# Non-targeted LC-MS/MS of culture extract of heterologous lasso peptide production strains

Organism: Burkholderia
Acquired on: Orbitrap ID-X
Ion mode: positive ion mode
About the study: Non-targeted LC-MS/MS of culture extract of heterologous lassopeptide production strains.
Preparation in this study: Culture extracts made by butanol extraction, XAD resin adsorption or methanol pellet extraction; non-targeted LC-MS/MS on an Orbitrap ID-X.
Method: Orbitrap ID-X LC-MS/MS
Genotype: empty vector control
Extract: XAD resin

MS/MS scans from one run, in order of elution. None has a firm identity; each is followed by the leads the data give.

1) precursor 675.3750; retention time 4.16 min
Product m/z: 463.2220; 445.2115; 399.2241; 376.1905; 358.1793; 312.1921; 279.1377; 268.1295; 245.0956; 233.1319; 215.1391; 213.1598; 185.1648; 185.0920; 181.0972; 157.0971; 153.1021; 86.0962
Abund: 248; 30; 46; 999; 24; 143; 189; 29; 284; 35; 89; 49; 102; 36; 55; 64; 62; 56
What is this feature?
Fragments with one fitting formula: 157.0971 C7H13N2O2+, 153.1021 C8H13N2O+, 86.0962 C5H12N+.

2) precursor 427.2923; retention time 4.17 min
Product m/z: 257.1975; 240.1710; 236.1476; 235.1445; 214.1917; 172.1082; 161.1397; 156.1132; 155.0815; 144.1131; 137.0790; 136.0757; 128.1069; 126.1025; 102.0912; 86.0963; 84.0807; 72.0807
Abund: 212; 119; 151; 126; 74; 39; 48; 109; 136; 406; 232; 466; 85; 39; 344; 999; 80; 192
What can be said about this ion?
Ion formula probably C21H39N4O5+. Confidence 0.57.
Peaks:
257.1975 C12H25N4O2+
240.1710 C12H22N3O2+
235.1445 C13H19N2O2+
214.1917 C11H24N3O+
161.1397 C6H17N4O+
156.1132 C7H14N3O+
155.0815 C7H11N2O2+
144.1131 C6H14N3O+
136.0757 C8H10NO+
128.1069 C7H14NO+
102.0912 C5H12NO+
86.0963 C5H12N+
84.0807 C5H10N+
72.0807 C4H10N+

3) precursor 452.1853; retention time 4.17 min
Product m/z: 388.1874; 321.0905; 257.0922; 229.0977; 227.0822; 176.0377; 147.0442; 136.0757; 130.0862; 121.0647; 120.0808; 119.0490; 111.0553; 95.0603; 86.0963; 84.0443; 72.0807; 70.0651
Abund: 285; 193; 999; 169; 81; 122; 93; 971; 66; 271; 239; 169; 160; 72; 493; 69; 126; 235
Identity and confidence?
Formula candidates: C21H30N3O6S+, score 0.60. Top candidate: [M+H]+ of C21H29N3O6S. Under C21H30N3O6S+: main product ions: 388.1874 C20H26N3O5+, 321.0905 C15H17N2O4S+, 257.0922 C14H13N2O3+, 229.0977 C13H13N2O2+, 227.0822 C13H11N2O2+, 176.0377 C6H10NO3S+, 147.0442 C9H7O2+, 136.0757 C8H10NO+, 130.0862 C6H12NO2+, 121.0647 C8H9O+, 120.0808 C8H10N+, 119.0490 C8H7O+, 111.0553 C5H7N2O+, 95.0603 C5H7N2+, 86.0963 C5H12N+, 84.0443 C4H6NO+, 72.0807 C4H10N+, 70.0651 C4H8N+.

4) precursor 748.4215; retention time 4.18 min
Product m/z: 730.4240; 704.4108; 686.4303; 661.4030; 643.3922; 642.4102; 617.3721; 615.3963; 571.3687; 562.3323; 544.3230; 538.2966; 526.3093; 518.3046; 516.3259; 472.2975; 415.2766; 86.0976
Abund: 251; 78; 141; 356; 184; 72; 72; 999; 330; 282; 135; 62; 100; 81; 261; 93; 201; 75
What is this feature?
Formula candidates: C39H62N3O9S+, score 0.10.

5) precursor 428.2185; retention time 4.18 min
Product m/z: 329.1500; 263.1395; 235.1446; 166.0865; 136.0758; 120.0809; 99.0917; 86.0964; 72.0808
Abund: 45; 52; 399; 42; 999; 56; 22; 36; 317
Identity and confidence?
Likely Tyr-Val-Phe, CC(C)C(NC(=O)C(N)Cc1ccc(O)cc1)C(=O)NC(Cc1ccccc1)C(=O)O or a close isomer (C23H29N3O5, [M+H]+). Class: Carboxylic acids and derivatives. Confidence 0.71.
Peaks:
329.1500 C18H21N2O4+ (C5H9NO lost)
263.1395 C14H19N2O3+
235.1446 C13H19N2O2+
166.0865 C9H12NO2+
136.0758 C8H10NO+
120.0809 C8H10N+
72.0808 C4H10N+
Ranked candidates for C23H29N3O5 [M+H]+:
Tyr-Val-Phe, CC(C)C(NC(=O)C(N)Cc1ccc(O)cc1)C(=O)NC(Cc1ccccc1)C(=O)O, p=0.71
other, p=0.29

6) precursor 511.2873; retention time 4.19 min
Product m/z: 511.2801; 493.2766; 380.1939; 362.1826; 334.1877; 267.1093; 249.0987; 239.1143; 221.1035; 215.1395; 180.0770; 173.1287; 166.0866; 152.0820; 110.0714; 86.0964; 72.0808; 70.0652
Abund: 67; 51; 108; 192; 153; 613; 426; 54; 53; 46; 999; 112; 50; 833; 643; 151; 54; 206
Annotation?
Ion formula probably C23H39N6O7+. This spectrum alone may not be enough to confirm it. Confidence 0.63.
Peaks:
493.2766 C23H37N6O6+ (H2O lost)
380.1939 C17H26N5O5+
362.1826 C17H24N5O4+
334.1877 C16H24N5O3+
267.1093 C11H15N4O4+
249.0987 C11H13N4O3+
239.1143 C10H15N4O3+
221.1035 C10H13N4O2+
215.1395 C10H19N2O3+
180.0770 C8H10N3O2+
173.1287 C8H17N2O2+
166.0866 C9H12NO2+
152.0820 C7H10N3O+
110.0714 C5H8N3+
86.0964 C5H12N+
72.0808 C4H10N+
70.0652 C4H8N+

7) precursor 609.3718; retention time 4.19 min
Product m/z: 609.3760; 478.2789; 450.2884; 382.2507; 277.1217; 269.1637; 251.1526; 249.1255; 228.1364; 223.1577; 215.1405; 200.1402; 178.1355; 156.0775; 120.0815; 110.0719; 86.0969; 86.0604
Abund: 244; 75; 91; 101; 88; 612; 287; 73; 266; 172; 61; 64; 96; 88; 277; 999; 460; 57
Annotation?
Fragments with one fitting formula: 86.0969 C5H12N+, 86.0604 C4H8NO+. Commonly read as 86.0969 (leucine or isoleucine immonium), though other structures fit.

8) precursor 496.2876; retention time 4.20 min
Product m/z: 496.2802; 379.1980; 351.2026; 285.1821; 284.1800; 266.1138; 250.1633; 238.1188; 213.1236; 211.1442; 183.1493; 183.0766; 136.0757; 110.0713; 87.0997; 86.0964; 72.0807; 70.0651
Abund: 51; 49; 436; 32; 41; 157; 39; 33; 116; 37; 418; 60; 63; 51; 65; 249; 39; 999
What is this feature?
Fragments with one fitting formula: 136.0757 C8H10NO+, 110.0713 C5H8N3+, 86.0964 C5H12N+, 70.0651 C4H8N+. Commonly read as 86.0964 (leucine or isoleucine immonium), 70.0651 (proline immonium), though other structures fit.

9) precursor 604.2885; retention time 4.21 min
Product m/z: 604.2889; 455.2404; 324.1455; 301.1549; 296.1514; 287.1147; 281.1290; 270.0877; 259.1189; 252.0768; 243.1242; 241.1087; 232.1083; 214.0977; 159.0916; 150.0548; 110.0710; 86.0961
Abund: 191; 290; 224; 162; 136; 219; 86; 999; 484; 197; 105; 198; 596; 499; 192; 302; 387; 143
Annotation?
Ion formula probably C31H38N7O6+. Confidence 0.54.
Peaks:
604.2889 C31H38N7O6+ (precursor)
455.2404 C23H31N6O4+
301.1549 C17H21N2O3+
296.1514 C16H18N5O+
287.1147 C14H15N4O3+
281.1290 C17H17N2O2+
270.0877 C14H12N3O3+
259.1189 C13H15N4O2+
252.0768 C14H10N3O2+
243.1242 C13H15N4O+
241.1087 C13H13N4O+
232.1083 C12H14N3O2+
214.0977 C12H12N3O+
159.0916 C10H11N2+
150.0548 C8H8NO2+
110.0710 C5H8N3+
86.0961 C5H12N+

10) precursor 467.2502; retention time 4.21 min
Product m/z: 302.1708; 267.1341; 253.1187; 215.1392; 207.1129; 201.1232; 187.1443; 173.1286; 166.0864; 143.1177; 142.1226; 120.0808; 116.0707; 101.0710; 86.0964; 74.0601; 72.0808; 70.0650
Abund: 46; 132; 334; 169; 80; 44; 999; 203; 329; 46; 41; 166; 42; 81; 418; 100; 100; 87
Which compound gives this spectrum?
Likely formula C22H34N4O7 ([M+H]+, ion C22H35N4O7+). Class: Polypeptides. Confidence 0.79.
Peaks:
302.1708 C13H24N3O5+
267.1341 C13H19N2O4+
253.1187 C12H17N2O4+
215.1392 C10H19N2O3+
207.1129 C11H15N2O2+
201.1232 C9H17N2O3+
187.1443 C9H19N2O2+
173.1286 C8H17N2O2+
166.0864 C9H12NO2+
143.1177 C7H15N2O+
142.1226 C8H16NO+
120.0808 C8H10N+
116.0707 C5H10NO2+
101.0710 C4H9N2O+
86.0964 C5H12N+
74.0601 C3H8NO+
72.0808 C4H10N+
70.0650 C4H8N+

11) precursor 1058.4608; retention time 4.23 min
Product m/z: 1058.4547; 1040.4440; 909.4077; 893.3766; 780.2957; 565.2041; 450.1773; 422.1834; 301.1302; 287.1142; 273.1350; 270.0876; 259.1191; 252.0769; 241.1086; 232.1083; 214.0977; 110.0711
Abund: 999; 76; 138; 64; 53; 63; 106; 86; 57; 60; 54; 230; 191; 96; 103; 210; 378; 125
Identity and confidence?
Fragments with one fitting formula: 110.0711 C5H8N3+. Commonly read as 110.0711 (histidine immonium), though other structures fit.

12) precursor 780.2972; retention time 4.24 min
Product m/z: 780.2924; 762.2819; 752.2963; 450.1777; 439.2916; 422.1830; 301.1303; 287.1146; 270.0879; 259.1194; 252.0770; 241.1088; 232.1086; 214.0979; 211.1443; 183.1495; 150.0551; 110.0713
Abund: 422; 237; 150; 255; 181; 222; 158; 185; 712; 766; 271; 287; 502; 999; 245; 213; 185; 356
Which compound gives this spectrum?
Fragments with one fitting formula: 110.0713 C5H8N3+. Commonly read as 110.0713 (histidine immonium), though other structures fit.

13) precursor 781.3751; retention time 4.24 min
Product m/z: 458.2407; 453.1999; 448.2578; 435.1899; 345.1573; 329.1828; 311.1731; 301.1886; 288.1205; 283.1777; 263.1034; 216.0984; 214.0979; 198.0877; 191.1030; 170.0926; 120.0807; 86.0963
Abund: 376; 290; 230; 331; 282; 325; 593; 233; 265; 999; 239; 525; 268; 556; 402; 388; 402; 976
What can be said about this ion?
Fragments with one fitting formula: 170.0926 C7H12N3O2+, 120.0807 C8H10N+, 86.0963 C5H12N+. Commonly read as 120.0807 (phenylalanine immonium), 86.0963 (leucine or isoleucine immonium), though other structures fit.

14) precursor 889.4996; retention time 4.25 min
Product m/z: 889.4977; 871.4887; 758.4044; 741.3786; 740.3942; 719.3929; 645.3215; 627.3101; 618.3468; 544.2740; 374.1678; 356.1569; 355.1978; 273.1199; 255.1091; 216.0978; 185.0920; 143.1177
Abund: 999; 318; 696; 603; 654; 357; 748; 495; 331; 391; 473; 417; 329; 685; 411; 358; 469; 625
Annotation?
Losses from the precursor: H2O to 871.4887. Fragments with one fitting formula: 143.1177 C7H15N2O+.

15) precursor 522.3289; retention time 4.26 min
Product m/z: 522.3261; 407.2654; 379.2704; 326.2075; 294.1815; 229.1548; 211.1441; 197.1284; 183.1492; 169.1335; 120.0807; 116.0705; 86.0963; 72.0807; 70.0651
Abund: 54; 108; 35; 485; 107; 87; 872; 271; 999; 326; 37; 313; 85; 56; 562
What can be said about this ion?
Likely formula C24H45N5O6 ([M+Na]+, ion C24H45N5NaO6+). This ion alone may not settle the call. Confidence 0.73.
Peaks:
522.3261 C24H45N5NaO6+ (precursor)
407.2654 C21H35N4O4+
326.2075 C16H28N3O4+
294.1815 C15H24N3O3+
229.1548 C11H21N2O3+
211.1441 C11H19N2O2+
197.1284 C10H17N2O2+
183.1492 C10H19N2O+
169.1335 C9H17N2O+
116.0705 C5H10NO2+
86.0963 C5H12N+
72.0807 C4H10N+
70.0651 C4H8N+

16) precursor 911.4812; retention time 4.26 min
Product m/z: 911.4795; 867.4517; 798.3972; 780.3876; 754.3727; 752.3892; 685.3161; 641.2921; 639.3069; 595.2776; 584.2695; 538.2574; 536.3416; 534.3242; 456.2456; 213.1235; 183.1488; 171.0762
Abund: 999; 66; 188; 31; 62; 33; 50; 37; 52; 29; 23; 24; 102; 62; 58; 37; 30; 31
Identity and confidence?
Fragments with one fitting formula: 171.0762 C7H11N2O3+.

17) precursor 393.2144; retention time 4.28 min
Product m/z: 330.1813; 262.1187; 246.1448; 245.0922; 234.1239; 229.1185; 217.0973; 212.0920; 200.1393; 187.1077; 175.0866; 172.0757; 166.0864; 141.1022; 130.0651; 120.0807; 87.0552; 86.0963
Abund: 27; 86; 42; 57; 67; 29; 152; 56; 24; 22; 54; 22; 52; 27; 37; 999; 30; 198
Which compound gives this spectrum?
Likely formula C19H28N4O5 ([M+H]+, ion C19H29N4O5+). Class: Polypeptides. Confidence 0.99.
Peaks:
262.1187 C13H16N3O3+
246.1448 C10H20N3O4+
245.0922 C13H13N2O3+
234.1239 C12H16N3O2+
217.0973 C12H13N2O2+
212.0920 C10H14NO4+
175.0866 C10H11N2O+
166.0864 C9H12NO2+
120.0807 C8H10N+
86.0963 C5H12N+
Ranked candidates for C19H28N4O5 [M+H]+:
Phe-Asn-Ile, CCC(C)C(NC(=O)C(CC(N)=O)NC(=O)C(N)Cc1ccccc1)C(=O)O, p=0.12
Phe-Asn-Leu, CC(C)CC(NC(=O)C(CC(N)=O)NC(=O)C(N)Cc1ccccc1)C(=O)O, p=0.04
other, p=0.84

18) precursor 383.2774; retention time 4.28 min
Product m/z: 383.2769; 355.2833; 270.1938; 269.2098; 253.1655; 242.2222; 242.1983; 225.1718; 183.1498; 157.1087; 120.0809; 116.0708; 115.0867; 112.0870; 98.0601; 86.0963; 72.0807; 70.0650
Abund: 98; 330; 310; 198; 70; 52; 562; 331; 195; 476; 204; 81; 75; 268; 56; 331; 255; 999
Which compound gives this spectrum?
Formula candidates: C18H35N6O3+, score 0.17. Fragments with one fitting formula: 157.1087 C6H13N4O+, 120.0809 C8H10N+, 116.0708 C5H10NO2+, 115.0867 C5H11N2O+, 112.0870 C5H10N3+, 98.0601 C5H8NO+, 86.0963 C5H12N+, 72.0807 C4H10N+, 70.0650 C4H8N+. Commonly read as 120.0809 (phenylalanine immonium), 86.0963 (leucine or isoleucine immonium), 70.0650 (proline immonium), though other structures fit.

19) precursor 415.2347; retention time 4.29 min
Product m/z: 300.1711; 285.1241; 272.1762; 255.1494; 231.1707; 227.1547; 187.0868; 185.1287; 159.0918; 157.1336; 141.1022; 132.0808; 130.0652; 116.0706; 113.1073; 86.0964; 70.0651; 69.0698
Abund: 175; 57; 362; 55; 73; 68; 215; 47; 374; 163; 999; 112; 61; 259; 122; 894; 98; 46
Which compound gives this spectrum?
[M+H]+ of C22H30N4O4; a weak lead is CC(C)CC(N)C(=O)NC(Cc1c[nH]c2ccccc12)C(=O)N1CCCC1C(=O)O or something close to it. Class: Carboxylic acids and derivatives. Confidence 0.52.
Peaks:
300.1711 C17H22N3O2+
285.1241 C16H17N2O3+
272.1762 C16H22N3O+
255.1494 C16H19N2O+
231.1707 C11H23N2O3+
227.1547 C15H19N2+
187.0868 C11H11N2O+
185.1287 C9H17N2O2+
159.0918 C10H11N2+
157.1336 C8H17N2O+
141.1022 C7H13N2O+
132.0808 C9H10N+
130.0652 C9H8N+
116.0706 C5H10NO2+
113.1073 C6H13N2+
86.0964 C5H12N+
70.0651 C4H8N+
69.0698 C5H9+
Ranked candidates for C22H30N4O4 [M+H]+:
CC(C)CC(N)C(=O)NC(Cc1c[nH]c2ccccc12)C(=O)N1CCCC1C(=O)O, p=0.35
CCC(C)C(N)C(=O)NC(Cc1c[nH]c2ccccc12)C(=O)N1CCCC1C(=O)O, p=0.06
CCC(C)C(NC(=O)C(N)Cc1c[nH]c2ccccc12)C(=O)N1CCCC1C(=O)O, p=0.03
other, p=0.56

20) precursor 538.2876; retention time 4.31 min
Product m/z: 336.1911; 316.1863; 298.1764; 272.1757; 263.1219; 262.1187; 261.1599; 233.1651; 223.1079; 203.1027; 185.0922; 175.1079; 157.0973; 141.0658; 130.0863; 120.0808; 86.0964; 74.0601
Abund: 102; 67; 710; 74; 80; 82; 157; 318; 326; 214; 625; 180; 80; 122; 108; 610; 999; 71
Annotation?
Ion formula probably C25H40N5O8+. Confidence 0.57.
Peaks:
336.1911 C17H26N3O4+
316.1863 C14H26N3O5+
298.1764 C14H24N3O4+
272.1757 C16H22N3O+
262.1187 C13H16N3O3+
261.1599 C15H21N2O2+
233.1651 C14H21N2O+
223.1079 C11H15N2O3+
203.1027 C8H15N2O4+
185.0922 C8H13N2O3+
175.1079 C7H15N2O3+
157.0973 C7H13N2O2+
141.0658 C6H9N2O2+
130.0863 C6H12NO2+
120.0808 C8H10N+
86.0964 C5H12N+
74.0601 C3H8NO+

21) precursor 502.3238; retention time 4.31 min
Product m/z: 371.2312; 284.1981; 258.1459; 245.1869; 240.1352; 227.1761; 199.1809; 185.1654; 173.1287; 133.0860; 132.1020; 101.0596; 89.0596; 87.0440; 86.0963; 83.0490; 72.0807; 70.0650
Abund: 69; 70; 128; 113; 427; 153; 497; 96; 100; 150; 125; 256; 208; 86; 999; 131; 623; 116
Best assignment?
Ion formula probably C23H44N5O7+. Confidence 0.57.
Peaks:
258.1459 C11H20N3O4+
245.1869 C12H25N2O3+
240.1352 C11H18N3O3+
227.1761 C12H23N2O2+
199.1809 C11H23N2O+
185.1654 C10H21N2O+
173.1287 C8H17N2O2+
132.1020 C6H14NO2+
101.0596 C5H9O2+
89.0596 C4H9O2+
87.0440 C4H7O2+
86.0963 C5H12N+
83.0490 C5H7O+
72.0807 C4H10N+
70.0650 C4H8N+

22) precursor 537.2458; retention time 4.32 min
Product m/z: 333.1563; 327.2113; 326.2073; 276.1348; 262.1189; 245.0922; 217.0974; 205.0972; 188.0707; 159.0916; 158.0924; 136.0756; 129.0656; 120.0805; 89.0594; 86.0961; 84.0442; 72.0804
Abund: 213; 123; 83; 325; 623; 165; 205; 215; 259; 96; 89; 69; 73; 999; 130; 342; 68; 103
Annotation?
Likely formula C27H32N6O6 ([M+H]+, ion C27H33N6O6+). Confidence 0.78.
Peaks:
333.1563 C16H21N4O4+
276.1348 C14H18N3O3+
262.1189 C13H16N3O3+
245.0922 C13H13N2O3+
217.0974 C12H13N2O2+
205.0972 C11H13N2O2+
188.0707 C11H10NO2+
159.0916 C10H11N2+
158.0924 C6H12N3O2+
136.0756 C8H10NO+
129.0656 C5H9N2O2+
120.0805 C8H10N+
86.0961 C5H12N+
84.0442 C4H6NO+
72.0804 C4H10N+

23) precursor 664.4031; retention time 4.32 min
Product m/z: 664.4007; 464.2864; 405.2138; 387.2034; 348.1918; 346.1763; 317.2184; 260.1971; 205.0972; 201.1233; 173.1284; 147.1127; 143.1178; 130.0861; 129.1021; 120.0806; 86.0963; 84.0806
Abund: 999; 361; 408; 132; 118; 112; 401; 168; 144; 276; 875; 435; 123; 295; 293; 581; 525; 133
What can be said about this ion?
Ion formula probably C32H54N7O8+. Confidence 0.78.
Peaks:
664.4007 C32H54N7O8+ (precursor)
464.2864 C23H38N5O5+
405.2138 C20H29N4O5+
387.2034 C20H27N4O4+
348.1918 C18H26N3O4+
346.1763 C18H24N3O4+
317.2184 C14H29N4O4+
260.1971 C12H26N3O3+
205.0972 C11H13N2O2+
201.1233 C9H17N2O3+
173.1284 C8H17N2O2+
147.1127 C6H15N2O2+
143.1178 C7H15N2O+
130.0861 C6H12NO2+
129.1021 C6H13N2O+
120.0806 C8H10N+
86.0963 C5H12N+
84.0806 C5H10N+

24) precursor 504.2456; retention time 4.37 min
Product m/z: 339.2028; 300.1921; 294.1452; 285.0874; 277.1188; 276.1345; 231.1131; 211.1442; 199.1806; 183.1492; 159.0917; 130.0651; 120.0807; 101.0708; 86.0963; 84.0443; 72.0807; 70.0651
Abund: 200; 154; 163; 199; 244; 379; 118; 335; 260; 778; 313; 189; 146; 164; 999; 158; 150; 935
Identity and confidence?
Ion formula probably C24H34N5O7+. Confidence 0.59.
Peaks:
339.2028 C16H27N4O4+
300.1921 C14H26N3O4+
294.1452 C14H20N3O4+
285.0874 C15H13N2O4+
277.1188 C14H17N2O4+
276.1345 C14H18N3O3+
231.1131 C13H15N2O2+
211.1442 C11H19N2O2+
199.1806 C11H23N2O+
183.1492 C10H19N2O+
159.0917 C10H11N2+
130.0651 C9H8N+
120.0807 C8H10N+
101.0708 C4H9N2O+
86.0963 C5H12N+
84.0443 C4H6NO+
72.0807 C4H10N+
70.0651 C4H8N+

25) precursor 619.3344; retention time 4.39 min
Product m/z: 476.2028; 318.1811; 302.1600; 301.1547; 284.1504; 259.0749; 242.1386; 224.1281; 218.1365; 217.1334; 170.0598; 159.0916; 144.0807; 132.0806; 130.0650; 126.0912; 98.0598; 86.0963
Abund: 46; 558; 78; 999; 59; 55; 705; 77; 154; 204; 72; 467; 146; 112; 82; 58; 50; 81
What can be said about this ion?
Fragments with one fitting formula: 159.0916 C10H11N2+, 144.0807 C10H10N+, 132.0806 C9H10N+, 130.0650 C9H8N+, 126.0912 C7H12NO+, 86.0963 C5H12N+. Commonly read as 159.0916 (tryptophan immonium), though other structures fit.
